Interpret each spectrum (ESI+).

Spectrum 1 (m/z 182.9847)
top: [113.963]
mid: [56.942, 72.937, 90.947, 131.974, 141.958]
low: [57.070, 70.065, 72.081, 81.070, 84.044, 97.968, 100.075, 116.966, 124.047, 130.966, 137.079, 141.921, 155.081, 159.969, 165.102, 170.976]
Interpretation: Reads as inorganic or metal-containing ion. Eluted at 51 s.

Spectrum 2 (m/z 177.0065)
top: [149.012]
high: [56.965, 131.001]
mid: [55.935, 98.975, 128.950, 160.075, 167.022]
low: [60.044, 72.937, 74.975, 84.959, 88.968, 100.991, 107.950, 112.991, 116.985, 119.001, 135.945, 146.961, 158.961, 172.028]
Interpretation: Reads as inorganic or metal-containing ion. Eluted at 51 s.

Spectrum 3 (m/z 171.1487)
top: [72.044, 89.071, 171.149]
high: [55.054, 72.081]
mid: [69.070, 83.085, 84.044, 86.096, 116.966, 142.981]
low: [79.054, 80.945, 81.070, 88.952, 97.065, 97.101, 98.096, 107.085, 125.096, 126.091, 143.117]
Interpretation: Ion C9H19N2O+, likely [M+H]+ of C9H18N2O; structure open. Eluted at 52 s.
Candidates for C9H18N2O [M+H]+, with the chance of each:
- 3-Cyclohexyl-1,1-dimethylurea, CN(C)C(=O)NC1CCCCC1 (0.35)
- something else (0.65)
Fragment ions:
- 171.149: C9H19N2O+ (precursor)
- 143.117: C7H15N2O+
- 126.091: C7H12NO+
- 125.096: C8H13O+
- 107.085: C8H11+
- 98.096: C6H12N+
- 97.101: C7H13+
- 97.065: C6H9O+
- 89.071: C3H9N2O+
- 86.096: C5H12N+
- 84.044: C4H6NO+
- 83.085: C6H11+
- 81.070: C6H9+
- 79.054: C6H7+
- 72.081: C4H10N+
- 72.044: C3H6NO+
- 69.070: C5H9+
- 55.054: C4H7+

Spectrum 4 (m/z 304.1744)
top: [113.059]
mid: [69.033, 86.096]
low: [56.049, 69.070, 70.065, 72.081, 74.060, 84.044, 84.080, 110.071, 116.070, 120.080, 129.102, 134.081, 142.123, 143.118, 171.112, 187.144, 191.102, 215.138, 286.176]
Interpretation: [M+NH4]+ of C14H22O6, probably C=C(C)C(=O)OCCOCCOCCOC(=O)C(=C)C. Likely class: Carboxylic acids and derivatives. Eluted at 52 s.
Candidates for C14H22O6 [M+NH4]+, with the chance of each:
- C=C(C)C(=O)OCCOCCOCCOC(=O)C(=C)C (0.73)
- something else (0.27)
Fragment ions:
- 113.059: C6H9O2+ (piece *CCOC(=O)C(=C)C)
- 69.033: C4H5O+ (piece *C(=O)C(=C)C)

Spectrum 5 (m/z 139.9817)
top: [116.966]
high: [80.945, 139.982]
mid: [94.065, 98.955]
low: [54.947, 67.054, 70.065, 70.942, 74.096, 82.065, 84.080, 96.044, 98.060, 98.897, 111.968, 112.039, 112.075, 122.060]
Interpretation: Reads as inorganic or metal-containing ion. Eluted at 54 s.

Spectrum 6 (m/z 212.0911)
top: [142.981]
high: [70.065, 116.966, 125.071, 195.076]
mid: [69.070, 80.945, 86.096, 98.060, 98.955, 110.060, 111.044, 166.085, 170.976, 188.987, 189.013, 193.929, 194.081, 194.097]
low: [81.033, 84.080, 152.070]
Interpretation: Tentative composition C10H14NO4+. A better scan would help confirm this. Some main peaks are unassigned, so the spectrum may be mixed. Eluted at 57 s.

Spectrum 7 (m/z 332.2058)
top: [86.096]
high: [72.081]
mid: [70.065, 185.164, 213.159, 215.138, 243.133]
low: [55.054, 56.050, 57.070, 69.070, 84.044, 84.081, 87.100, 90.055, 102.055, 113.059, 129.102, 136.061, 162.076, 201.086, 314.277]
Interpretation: Tentative composition C16H30NO6+. Eluted at 58 s.
Candidates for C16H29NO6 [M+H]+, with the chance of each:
- 3-hydroxyundecanoyl glutamic acid, CCCCCCCCC(O)CC(=O)NC(CCC(=O)O)C(=O)O (in silico) (0.09)
- 3-hydroxydecanoyl L-2-aminoadipic acid, CCCCCCCC(O)CC(=O)NC(CCCC(=O)O)C(=O)O (in silico) (0.04)
- something else (0.87)
Fragment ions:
- 113.059: C6H9O2+
- 102.055: C4H8NO2+
- 90.055: C3H8NO2+
- 86.096: C5H12N+
- 84.081: C5H10N+
- 84.044: C4H6NO+
- 72.081: C4H10N+
- 70.065: C4H8N+
- 57.070: C4H9+
- 55.054: C4H7+

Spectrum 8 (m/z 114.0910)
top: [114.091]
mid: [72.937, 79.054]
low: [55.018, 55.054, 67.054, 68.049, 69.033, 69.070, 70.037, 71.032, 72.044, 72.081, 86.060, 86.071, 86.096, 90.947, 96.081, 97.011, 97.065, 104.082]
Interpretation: [M+H]+ of C6H11NO; best candidate, uncertain: Caprolactam, OC1=NCCCCC1. Eluted at 59 s.
Candidates, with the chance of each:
- Caprolactam, OC1=NCCCCC1 as [M+H]+ (0.53)
- Aminocaproic acid, NCCCCCC(=O)O as [M+H-H2O]+ (0.04)
- something else (0.43)
Fragment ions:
- 114.091: C6H12NO+ (precursor)
- 97.065: C6H9O+
- 96.081: C6H10N+
- 86.096: C5H12N+
- 86.060: C4H8NO+
- 79.054: C6H7+
- 72.081: C4H10N+
- 72.044: C3H6NO+
- 69.070: C5H9+
- 69.033: C4H5O+
- 68.049: C4H6N+
- 67.054: C5H7+
- 55.054: C4H7+

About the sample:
Source: Mus musculus
Acquired on: Q Exactive
Study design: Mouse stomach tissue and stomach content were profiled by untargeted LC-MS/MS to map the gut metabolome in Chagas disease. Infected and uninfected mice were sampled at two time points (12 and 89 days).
Material: stomach tissue
Method: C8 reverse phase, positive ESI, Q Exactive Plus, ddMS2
Stomach position: left
Time: 89 days
Health: uninfected
Project: Mice GIMap Stomach Positive
